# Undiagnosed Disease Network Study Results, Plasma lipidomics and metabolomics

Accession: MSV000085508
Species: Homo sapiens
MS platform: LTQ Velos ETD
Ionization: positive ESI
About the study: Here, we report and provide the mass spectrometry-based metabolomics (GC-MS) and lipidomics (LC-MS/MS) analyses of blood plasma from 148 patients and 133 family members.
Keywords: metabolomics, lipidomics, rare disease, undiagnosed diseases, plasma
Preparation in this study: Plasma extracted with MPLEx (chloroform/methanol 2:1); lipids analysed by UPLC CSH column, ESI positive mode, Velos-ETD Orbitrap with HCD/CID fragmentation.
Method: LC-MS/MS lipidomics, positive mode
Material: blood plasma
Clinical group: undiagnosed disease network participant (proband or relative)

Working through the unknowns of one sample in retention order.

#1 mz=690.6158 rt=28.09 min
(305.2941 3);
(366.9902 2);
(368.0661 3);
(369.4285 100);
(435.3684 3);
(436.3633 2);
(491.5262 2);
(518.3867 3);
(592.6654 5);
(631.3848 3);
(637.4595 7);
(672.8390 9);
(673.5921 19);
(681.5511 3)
Ion formula probably C47H80NO2+. Some main peaks are unassigned, so the spectrum may be mixed.

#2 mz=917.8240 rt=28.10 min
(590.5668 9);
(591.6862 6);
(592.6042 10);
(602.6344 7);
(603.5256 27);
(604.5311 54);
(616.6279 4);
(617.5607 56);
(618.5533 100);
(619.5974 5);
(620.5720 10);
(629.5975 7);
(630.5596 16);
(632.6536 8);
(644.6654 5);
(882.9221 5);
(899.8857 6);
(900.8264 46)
Ion formula probably C57H109N2O6+. Confidence 0.79.
Fragment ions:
900.8264 = C57H108N2O5+•
630.5596 = C41H74O4+•
629.5975 = C41H77N2O2+
617.5607 = C39H73N2O3+
604.5311 = C38H70NO4+
592.6042 = C39H78NO2+
Chance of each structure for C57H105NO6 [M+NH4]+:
[3-amino-2,3-di(octadec-9-enoyloxy)propyl] octadec-9-enoate, CCCCCCCCC=CCCCCCCCC(=O)OCC(OC(=O)CCCCCCCC=CCCCCCCCC)C(N)OC(=O)CCCCCCCC=CCCCCCCCC 0.16
not listed 0.84

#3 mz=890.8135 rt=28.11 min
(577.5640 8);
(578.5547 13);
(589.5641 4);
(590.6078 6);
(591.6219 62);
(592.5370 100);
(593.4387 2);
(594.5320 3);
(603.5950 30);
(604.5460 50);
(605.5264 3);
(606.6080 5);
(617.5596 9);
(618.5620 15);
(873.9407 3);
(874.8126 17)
Ion formula probably C56H108NO6+.

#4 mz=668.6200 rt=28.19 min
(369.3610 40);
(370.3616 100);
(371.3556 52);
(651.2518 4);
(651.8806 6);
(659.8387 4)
Ion formula probably C41H82NO5+. This scan alone may not settle the call.

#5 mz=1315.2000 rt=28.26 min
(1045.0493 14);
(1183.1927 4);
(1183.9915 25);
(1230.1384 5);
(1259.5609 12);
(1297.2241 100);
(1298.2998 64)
Composition C90H156NO4+; not identified further. This ion alone may not settle the call.

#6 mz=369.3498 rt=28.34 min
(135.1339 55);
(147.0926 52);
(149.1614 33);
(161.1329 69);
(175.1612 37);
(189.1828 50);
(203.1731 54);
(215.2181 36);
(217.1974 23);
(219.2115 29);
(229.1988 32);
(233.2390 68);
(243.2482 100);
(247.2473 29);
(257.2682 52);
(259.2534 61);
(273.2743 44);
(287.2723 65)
Ion formula probably C27H45+. This scan alone may not settle the call. Some main peaks are unassigned, so the spectrum may be mixed.

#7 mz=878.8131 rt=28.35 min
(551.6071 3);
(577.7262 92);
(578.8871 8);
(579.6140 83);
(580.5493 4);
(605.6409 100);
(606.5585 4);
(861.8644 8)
Ion formula probably C55H108NO6+.

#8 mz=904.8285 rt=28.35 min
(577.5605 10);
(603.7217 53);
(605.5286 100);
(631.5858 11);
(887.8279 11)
Ion formula probably C57H110NO6+. Some main peaks are unassigned, so the spectrum may be mixed.
